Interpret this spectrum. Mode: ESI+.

dict(SpectrumId=1, Pepmass=213.1128, mz_array=[130.066, 196.085, 197.092, 198.091, 213.112], intensity_array=[3, 18, 3, 10, 100], ion=["", "C12H10N3+ (loss of NH3)", "", "", "precursor"])
Assignment: Ion C12H13N4+, likely [M+H]+ of C12H12N4; structure open. This scan alone may not settle the call. tR 3.0 min.
Chance of each structure for C12H12N4 [M+H]+: Cc1cc2ncccc2c2nc(N)n(C)c12 (0.35); 8-N-methyl-9H-pyrido[3,4-b]indole-3,8-diamine, CNc1cccc2c1[nH]c1cnc(N)cc12 (0.05); other (0.60)

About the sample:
Source given for the study: food metagenome
Instrument: maXis
Material: cooked spinach
Method: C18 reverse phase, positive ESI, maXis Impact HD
Extract: ethanol-water (19:1)
Food source: plant
Data set: GFOP - Food - Italy - Italy plate2
